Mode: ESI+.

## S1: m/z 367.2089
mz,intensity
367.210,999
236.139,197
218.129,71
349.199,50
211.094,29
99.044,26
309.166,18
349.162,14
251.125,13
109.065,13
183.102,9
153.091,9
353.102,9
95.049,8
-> Ion formula C18H32NaO6+; adduct and structure open. Eluted at 206 s.

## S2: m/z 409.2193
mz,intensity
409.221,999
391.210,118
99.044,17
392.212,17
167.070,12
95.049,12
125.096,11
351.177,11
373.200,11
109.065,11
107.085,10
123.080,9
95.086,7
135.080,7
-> Likely formula C20H34O7 ([M+Na]+, ion C20H34NaO7+). Eluted at 206 s.
Peaks:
m/z 409.221 precursor
m/z 391.210 C20H32NaO6+ (loss of H2O)
m/z 351.177 C17H28NaO6+ (loss of C3H6O)
m/z 167.070 C9H11O3+
m/z 135.080 C9H11O+
m/z 109.065 C7H9O+
m/z 107.085 C8H11+
m/z 99.044 C5H7O2+
m/z 95.086 C7H11+
m/z 95.049 C6H7O+

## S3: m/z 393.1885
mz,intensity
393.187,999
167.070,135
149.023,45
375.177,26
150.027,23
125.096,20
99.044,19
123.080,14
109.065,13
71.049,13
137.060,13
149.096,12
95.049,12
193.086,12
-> Best ion formula, uncertain: C19H30NaO7+. This ion alone may not settle the call. Eluted at 207 s.
Peaks:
m/z 393.187 precursor
m/z 375.177 C19H28NaO6+ (loss of H2O)
m/z 193.086 C11H13O3+
m/z 167.070 C9H11O3+
m/z 149.096 C10H13O+
m/z 149.023 C8H5O3+
m/z 137.060 C8H9O2+
m/z 109.065 C7H9O+
m/z 99.044 C5H7O2+
m/z 95.049 C6H7O+
m/z 71.049 C4H7O+

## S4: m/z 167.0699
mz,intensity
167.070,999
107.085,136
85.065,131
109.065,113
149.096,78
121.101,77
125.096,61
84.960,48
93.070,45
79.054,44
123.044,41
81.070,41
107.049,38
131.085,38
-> Likely formula C9H10O3 ([M+H]+, ion C9H11O3+). Eluted at 207 s.
Peaks:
m/z 167.070 precursor
m/z 123.044 C7H7O2+ (loss of C2H4O)
m/z 109.065 C7H9O+ (loss of C2H2O2)
m/z 107.049 C7H7O+ (loss of C2H4O2)
m/z 93.070 C7H9+ (loss of C2H2O3)
m/z 85.065 C5H9O+ (loss of C4H2O2)
m/z 81.070 C6H9+ (loss of C3H2O3)
m/z 79.054 C6H7+ (loss of C3H4O3)

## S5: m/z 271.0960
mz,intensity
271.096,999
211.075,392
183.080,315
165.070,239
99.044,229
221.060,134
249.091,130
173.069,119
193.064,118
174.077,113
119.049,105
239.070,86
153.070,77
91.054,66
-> [M+H]+ of C16H14O4; a weak lead is COc1cc(C=Cc2ccc(O)c(C=O)c2)ccc1O or something close to it. Eluted at 208 s.
Peaks:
m/z 271.096 precursor
m/z 239.070 C15H11O3+ (loss of CH4O)
m/z 221.060 C15H9O2+ (loss of CH6O2)
m/z 211.075 C14H11O2+ (loss of C2H4O2)
m/z 193.064 C14H9O+ (loss of C2H6O3)
m/z 183.080 C13H11O+ (loss of C3H4O3)
m/z 165.070 C13H9+
m/z 153.070 C12H9+
m/z 119.049 C8H7O+
m/z 99.044 C5H7O2+
m/z 91.054 C7H7+
Possible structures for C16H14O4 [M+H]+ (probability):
COc1cc(C=Cc2ccc(O)c(C=O)c2)ccc1O 0.12
COc1cc(C=Cc2ccc(O)cc2)cc(C=O)c1O (in silico) 0.05
something else 0.83

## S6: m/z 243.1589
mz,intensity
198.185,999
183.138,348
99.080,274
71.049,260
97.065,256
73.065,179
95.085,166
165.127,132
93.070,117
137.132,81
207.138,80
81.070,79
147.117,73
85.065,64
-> Likely formula C13H22O4 ([M+H]+, ion C13H23O4+). Eluted at 209 s.
Peaks:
m/z 207.138 C13H19O2+ (loss of 2 H2O)
m/z 183.138 C11H19O2+ (loss of C2H4O2)
m/z 165.127 C11H17O+ (loss of C2H6O3)
m/z 147.117 C11H15+ (loss of C2H8O4)
m/z 137.132 C10H17+
m/z 99.080 C6H11O+
m/z 97.065 C6H9O+
m/z 95.085 C7H11+
m/z 93.070 C7H9+
m/z 85.065 C5H9O+
m/z 81.070 C6H9+
m/z 73.065 C4H9O+
m/z 71.049 C4H7O+

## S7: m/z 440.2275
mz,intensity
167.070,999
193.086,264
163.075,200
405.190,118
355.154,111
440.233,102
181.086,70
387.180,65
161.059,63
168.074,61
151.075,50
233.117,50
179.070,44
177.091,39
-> Tentatively 5,5'-Dimethoxysecoisolariciresinol, COc1cc(CC(CO)C(CO)Cc2cc(OC)c(O)c(OC)c2)cc(OC)c1O (C22H30O8, [M+NH4]+). Class: Dibenzylbutane lignans. Eluted at 209 s.
Peaks:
m/z 405.190 C22H29O7+ (loss of H2O + NH3)
m/z 387.180 C22H27O6+ (loss of 2 H2O + NH3)
m/z 355.154 C21H23O5+ (loss of CH11NO3)
m/z 233.117 C14H17O3+
m/z 193.086 C11H13O3+
m/z 181.086 C10H13O3+
m/z 179.070 C10H11O3+
m/z 167.070 C9H11O3+
m/z 163.075 C10H11O2+
m/z 161.059 C10H9O2+
m/z 151.075 C9H11O2+
Possible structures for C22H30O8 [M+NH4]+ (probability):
5,5'-Dimethoxysecoisolariciresinol, COc1cc(CC(CO)C(CO)Cc2cc(OC)c(O)c(OC)c2)cc(OC)c1O 0.53
something else 0.47

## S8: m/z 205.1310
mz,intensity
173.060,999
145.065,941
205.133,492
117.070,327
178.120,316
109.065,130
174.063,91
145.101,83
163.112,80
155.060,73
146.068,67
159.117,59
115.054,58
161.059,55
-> Best ion formula, uncertain: C10H18N2NaO+. A better scan would help confirm this. Much of the strong signal is not assigned to this ion. Eluted at 210 s.

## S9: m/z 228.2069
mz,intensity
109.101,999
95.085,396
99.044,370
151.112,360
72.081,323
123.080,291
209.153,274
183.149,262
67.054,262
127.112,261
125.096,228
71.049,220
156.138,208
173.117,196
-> Best ion formula, uncertain: C12H26N3O+. The call may need more than this one scan. Eluted at 210 s.
Peaks:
m/z 183.149 C10H19N2O+ (loss of C2H7N)
m/z 156.138 C9H18NO+ (loss of C3H8N2)
m/z 127.112 C8H15O+
m/z 109.101 C8H13+
m/z 95.085 C7H11+
m/z 72.081 C4H10N+
m/z 71.049 C4H7O+
m/z 67.054 C5H7+

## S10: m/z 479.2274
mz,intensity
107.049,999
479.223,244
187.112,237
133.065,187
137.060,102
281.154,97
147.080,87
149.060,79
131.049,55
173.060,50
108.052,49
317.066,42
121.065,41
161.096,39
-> [M+H]+ of C25H34O9; a weak lead is OCC1OC(OC(CCc2ccc(O)cc2)CC(O)CCc2ccc(O)cc2)C(O)C(O)C1O or something close to it. Eluted at 211 s.
Peaks:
m/z 479.223 precursor
m/z 281.154 C19H21O2+
m/z 187.112 C13H15O+
m/z 173.060 C11H9O2+
m/z 149.060 C9H9O2+
m/z 147.080 C10H11O+
m/z 137.060 C8H9O2+
m/z 133.065 C9H9O+
m/z 131.049 C9H7O+
m/z 121.065 C8H9O+
m/z 107.049 C7H7O+
Possible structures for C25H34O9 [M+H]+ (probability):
OCC1OC(OC(CCc2ccc(O)cc2)CC(O)CCc2ccc(O)cc2)C(O)C(O)C1O 0.19
something else 0.81

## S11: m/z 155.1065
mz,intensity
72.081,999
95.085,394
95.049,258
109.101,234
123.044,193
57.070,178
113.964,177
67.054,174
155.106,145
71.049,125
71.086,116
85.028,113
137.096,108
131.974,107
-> Likely formula C9H14O2 ([M+H]+, ion C9H15O2+). Eluted at 211 s.
Peaks:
m/z 155.106 precursor
m/z 137.096 C9H13O+ (loss of H2O)
m/z 109.101 C8H13+ (loss of CH2O2)
m/z 95.085 C7H11+ (loss of C2H4O2)
m/z 95.049 C6H7O+ (loss of C3H8O)
m/z 85.028 C4H5O2+ (loss of C5H10)
m/z 71.086 C5H11+ (loss of C4H4O2)
m/z 71.049 C4H7O+ (loss of C5H8O)
m/z 67.054 C5H7+ (loss of C4H8O2)
m/z 57.070 C4H9+ (loss of C5H6O2)

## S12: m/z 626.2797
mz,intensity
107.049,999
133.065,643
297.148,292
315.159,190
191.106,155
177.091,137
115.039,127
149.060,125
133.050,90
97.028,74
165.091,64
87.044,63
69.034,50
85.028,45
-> [M+NH4]+ of C30H40O13; a weak lead is O=C(CCc1ccc(O)cc1)CC(CCc1ccc(O)cc1)OC1OCC(O)C(OC2OC(CO)C(O)C(O)C2O)C1O or something close to it. Eluted at 212 s.
Peaks:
m/z 315.159 C19H23O4+
m/z 297.148 C19H21O3+
m/z 191.106 C12H15O2+
m/z 177.091 C11H13O2+
m/z 165.091 C10H13O2+
m/z 149.060 C9H9O2+
m/z 133.065 C9H9O+
m/z 133.050 C5H9O4+
m/z 115.039 C5H7O3+
m/z 107.049 C7H7O+
m/z 97.028 C5H5O2+
m/z 87.044 C4H7O2+
m/z 85.028 C4H5O2+
m/z 69.034 C4H5O+
Possible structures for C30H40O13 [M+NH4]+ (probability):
O=C(CCc1ccc(O)cc1)CC(CCc1ccc(O)cc1)OC1OC(CO)C(O)C(O)C1OC1OCC(O)(CO)C1O 0.05
O=C(CCc1ccc(O)cc1)CC(CCc1ccc(O)cc1)OC1OC(COC2OC(CO)C(O)C2O)C(O)C(O)C1O 0.04
O=C(CCc1ccc(O)cc1)CC(CCc1ccc(O)cc1)OC1OC(COC2OCC(O)(CO)C2O)C(O)C(O)C1O 0.04
O=C(CCc1ccc(O)cc1)CC(CCc1ccc(O)cc1)OC1OCC(O)C(OC2OC(CO)C(O)C(O)C2O)C1O 0.03
something else 0.84

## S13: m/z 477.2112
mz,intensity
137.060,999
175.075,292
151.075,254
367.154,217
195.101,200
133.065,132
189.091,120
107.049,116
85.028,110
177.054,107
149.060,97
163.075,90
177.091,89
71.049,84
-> Likely formula C25H32O9 ([M+H]+, ion C25H33O9+). Eluted at 212 s.
Peaks:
m/z 367.154 C22H23O5+
m/z 195.101 C11H15O3+
m/z 189.091 C12H13O2+
m/z 177.091 C11H13O2+
m/z 177.054 C10H9O3+
m/z 175.075 C11H11O2+
m/z 163.075 C10H11O2+
m/z 151.075 C9H11O2+
m/z 149.060 C9H9O2+
m/z 137.060 C8H9O2+
m/z 133.065 C9H9O+
m/z 107.049 C7H7O+
m/z 85.028 C4H5O2+
m/z 71.049 C4H7O+

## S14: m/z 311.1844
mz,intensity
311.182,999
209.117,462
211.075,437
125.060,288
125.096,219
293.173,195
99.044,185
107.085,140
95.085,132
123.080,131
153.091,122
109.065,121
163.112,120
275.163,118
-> Reads as calcium adduct ion (CaC11H31N2O5+). Eluted at 213 s.

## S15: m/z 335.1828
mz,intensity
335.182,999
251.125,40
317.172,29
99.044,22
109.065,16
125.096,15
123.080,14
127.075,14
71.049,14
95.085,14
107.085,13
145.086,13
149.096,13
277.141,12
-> Likely formula C17H28O5 ([M+Na]+, ion C17H28NaO5+). A better scan would help confirm this. Eluted at 213 s.
Peaks:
m/z 335.182 precursor
m/z 317.172 C17H26NaO4+ (loss of H2O)
m/z 277.141 C14H22NaO4+ (loss of C3H6O)
m/z 251.125 C12H20NaO4+ (loss of C5H8O)
m/z 149.096 C10H13O+
m/z 145.086 C7H13O3+
m/z 127.075 C7H11O2+
m/z 109.065 C7H9O+
m/z 107.085 C8H11+
m/z 99.044 C5H7O2+
m/z 95.085 C7H11+
m/z 71.049 C4H7O+

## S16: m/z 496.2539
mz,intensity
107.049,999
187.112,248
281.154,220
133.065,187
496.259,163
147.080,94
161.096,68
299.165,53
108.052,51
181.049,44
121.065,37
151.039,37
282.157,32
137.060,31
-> [M+NH4]+ of C25H34O9; a weak lead is OCC1OC(OC(CCc2ccc(O)cc2)CC(O)CCc2ccc(O)cc2)C(O)C(O)C1O or something close to it. Eluted at 214 s.
Peaks:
m/z 496.259 precursor
m/z 299.165 C19H23O3+
m/z 187.112 C13H15O+
m/z 181.049 C9H9O4+
m/z 161.096 C11H13O+
m/z 147.080 C10H11O+
m/z 133.065 C9H9O+
m/z 107.049 C7H7O+
Possible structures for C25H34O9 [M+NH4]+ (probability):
OCC1OC(OC(CCc2ccc(O)cc2)CC(O)CCc2ccc(O)cc2)C(O)C(O)C1O 0.51
OCC1OC(OC(CCc2ccc(O)cc2)C(O)CCCc2ccc(O)cc2)C(O)C(O)C1O 0.06
something else 0.43

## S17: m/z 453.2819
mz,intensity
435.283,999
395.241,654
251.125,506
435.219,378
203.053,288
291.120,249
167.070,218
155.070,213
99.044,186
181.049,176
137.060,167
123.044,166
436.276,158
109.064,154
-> Best ion formula, uncertain: C23H42NaO7+. A better scan would help confirm this. Eluted at 214 s.
Peaks:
m/z 251.125 C12H20NaO4+
m/z 203.053 C6H12NaO6+
m/z 181.049 C9H9O4+
m/z 167.070 C9H11O3+
m/z 155.070 C8H11O3+
m/z 137.060 C8H9O2+
m/z 123.044 C7H7O2+
m/z 109.064 C7H9O+
m/z 99.044 C5H7O2+

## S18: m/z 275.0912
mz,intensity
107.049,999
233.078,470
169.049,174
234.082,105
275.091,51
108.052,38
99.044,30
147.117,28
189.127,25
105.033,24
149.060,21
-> Likely phloretin, O=C(CCc1ccc(O)cc1)c1c(O)cc(O)cc1O (C15H14O5, [M+H]+). Eluted at 217 s.
Peaks:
m/z 275.091 precursor
m/z 169.049 C8H9O4+
m/z 107.049 C7H7O+ hydroxybenzyl
Possible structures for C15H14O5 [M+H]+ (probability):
phloretin, O=C(CCc1ccc(O)cc1)c1c(O)cc(O)cc1O 0.90
something else 0.10

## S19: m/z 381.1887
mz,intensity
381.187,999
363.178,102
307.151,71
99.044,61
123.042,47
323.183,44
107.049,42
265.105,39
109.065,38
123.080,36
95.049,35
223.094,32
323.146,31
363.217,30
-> Best ion formula, uncertain: C18H30NaO7+. Eluted at 217 s.
Peaks:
m/z 381.187 precursor
m/z 363.178 C18H28NaO6+ (loss of H2O)
m/z 323.183 C16H28NaO5+ (loss of C2H2O2)
m/z 323.146 C15H24NaO6+ (loss of C3H6O)
m/z 307.151 C15H24NaO5+ (loss of C3H6O2)
m/z 265.105 C12H18NaO5+
m/z 223.094 C10H16NaO4+
m/z 123.042 C5H8NaO2+
m/z 109.065 C7H9O+
m/z 107.049 C7H7O+
m/z 99.044 C5H7O2+
m/z 95.049 C6H7O+

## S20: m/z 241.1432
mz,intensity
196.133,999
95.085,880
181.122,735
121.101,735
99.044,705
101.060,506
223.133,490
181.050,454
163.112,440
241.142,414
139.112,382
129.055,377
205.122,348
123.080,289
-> Ion formula C13H21O4+; adduct and structure open. Eluted at 218 s.
Peaks:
m/z 241.142 precursor
m/z 223.133 C13H19O3+ (loss of H2O)
m/z 205.122 C13H17O2+ (loss of 2 H2O)
m/z 181.122 C11H17O2+ (loss of C2H4O2)
m/z 163.112 C11H15O+ (loss of C2H6O3)
m/z 139.112 C9H15O+
m/z 129.055 C6H9O3+
m/z 101.060 C5H9O2+
m/z 99.044 C5H7O2+
m/z 95.085 C7H11+

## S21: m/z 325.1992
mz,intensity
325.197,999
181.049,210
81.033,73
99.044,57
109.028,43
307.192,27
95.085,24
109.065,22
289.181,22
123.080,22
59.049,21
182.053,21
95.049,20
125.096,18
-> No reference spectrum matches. Formula: undetermined. By mass alone: 109.065 C7H9O+, 109.028 C6H5O2+, 99.044 C5H7O2+, 95.085 C7H11+, 95.049 C6H7O+, 81.033 C5H5O+, 59.049 C3H7O+. Eluted at 221 s.

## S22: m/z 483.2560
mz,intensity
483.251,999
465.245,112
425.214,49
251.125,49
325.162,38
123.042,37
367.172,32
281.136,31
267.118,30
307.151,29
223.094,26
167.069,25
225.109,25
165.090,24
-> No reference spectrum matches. Formula: undetermined. Precursor loses H2O to 465.245. Eluted at 222 s.

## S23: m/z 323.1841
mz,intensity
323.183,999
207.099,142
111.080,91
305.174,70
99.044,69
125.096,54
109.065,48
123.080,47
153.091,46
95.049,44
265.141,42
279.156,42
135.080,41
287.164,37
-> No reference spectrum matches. Formula: undetermined. Precursor loses H2O to 305.174, 2 H2O to 287.164. By mass alone: 135.080 C9H11O+, 111.080 C7H11O+, 109.065 C7H9O+, 99.044 C5H7O2+, 95.049 C6H7O+. Eluted at 225 s.

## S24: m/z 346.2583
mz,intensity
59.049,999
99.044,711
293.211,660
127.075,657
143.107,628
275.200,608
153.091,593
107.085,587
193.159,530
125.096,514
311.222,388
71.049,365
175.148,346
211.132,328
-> Likely formula C18H32O5 ([M+NH4]+, ion C18H36NO5+). Eluted at 226 s.
Peaks:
m/z 311.222 C18H31O4+ (loss of H2O + NH3)
m/z 293.211 C18H29O3+ (loss of 2 H2O + NH3)
m/z 275.200 C18H27O2+ (loss of H9NO3)
m/z 175.148 C13H19+
m/z 153.091 C9H13O2+
m/z 143.107 C8H15O2+
m/z 127.075 C7H11O2+
m/z 107.085 C8H11+
m/z 99.044 C5H7O2+
m/z 71.049 C4H7O+
m/z 59.049 C3H7O+

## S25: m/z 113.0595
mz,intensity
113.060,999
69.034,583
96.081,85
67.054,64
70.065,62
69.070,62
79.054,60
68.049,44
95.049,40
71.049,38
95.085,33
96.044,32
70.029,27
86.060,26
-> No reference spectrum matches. Formula: undetermined. Precursor loses CO2 to 69.070, CH2O2 to 67.054. By mass alone: 95.049 C6H7O+, 79.054 C6H7+, 71.049 C4H7O+, 69.070 C5H9+, 69.034 C4H5O+, 68.049 C4H6N+, 67.054 C5H7+. Eluted at 227 s.

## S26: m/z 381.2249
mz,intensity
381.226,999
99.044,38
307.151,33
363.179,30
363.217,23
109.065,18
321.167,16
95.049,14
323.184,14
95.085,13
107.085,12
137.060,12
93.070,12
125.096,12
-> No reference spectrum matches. Formula: undetermined. By mass alone: 109.065 C7H9O+, 107.085 C8H11+, 99.044 C5H7O2+, 95.085 C7H11+, 95.049 C6H7O+, 93.070 C7H9+. Eluted at 227 s.

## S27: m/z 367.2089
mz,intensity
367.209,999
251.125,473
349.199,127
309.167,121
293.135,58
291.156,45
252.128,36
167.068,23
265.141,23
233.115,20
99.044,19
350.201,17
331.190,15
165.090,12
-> Likely formula C18H32O6 ([M+Na]+, ion C18H32NaO6+). Eluted at 227 s.
Peaks:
m/z 367.209 precursor
m/z 349.199 C18H30NaO5+ (loss of H2O)
m/z 309.167 C15H26NaO5+ (loss of C3H6O)
m/z 293.135 C14H22NaO5+ (loss of C4H10O)
m/z 291.156 C15H24NaO4+ (loss of C3H8O2)
m/z 265.141 C13H22NaO4+
m/z 251.125 C12H20NaO4+
m/z 233.115 C12H18NaO3+
m/z 167.068 C7H12NaO3+
m/z 99.044 C5H7O2+

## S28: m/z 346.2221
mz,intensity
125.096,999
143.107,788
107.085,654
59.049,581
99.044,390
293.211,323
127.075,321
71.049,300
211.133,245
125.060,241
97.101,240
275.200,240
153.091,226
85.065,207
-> Likely formula C17H28O6 ([M+NH4]+, ion C17H32NO6+). Eluted at 228 s.
Peaks:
m/z 211.133 C12H19O3+
m/z 153.091 C9H13O2+
m/z 143.107 C8H15O2+
m/z 127.075 C7H11O2+
m/z 125.060 C7H9O2+
m/z 107.085 C8H11+
m/z 99.044 C5H7O2+
m/z 97.101 C7H13+
m/z 85.065 C5H9O+
m/z 71.049 C4H7O+
m/z 59.049 C3H7O+

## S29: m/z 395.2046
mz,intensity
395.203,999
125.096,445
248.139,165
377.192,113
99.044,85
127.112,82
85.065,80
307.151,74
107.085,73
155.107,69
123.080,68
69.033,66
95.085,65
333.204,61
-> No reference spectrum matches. Formula: undetermined. By mass alone: 155.107 C9H15O2+, 127.112 C8H15O+, 107.085 C8H11+, 99.044 C5H7O2+, 95.085 C7H11+, 85.065 C5H9O+, 69.033 C4H5O+. Eluted at 232 s.

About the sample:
Source given for the study: built environment
Mass spectrometer: Q Exactive
Setting: teaching building
Material: metal surface swab
Surface location: WomensRestroom_DoorHandle
Extract: 50% ethanol
Method: C18 positive ESI Q Exactive Plus
Project: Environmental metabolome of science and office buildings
Keywords: built environment
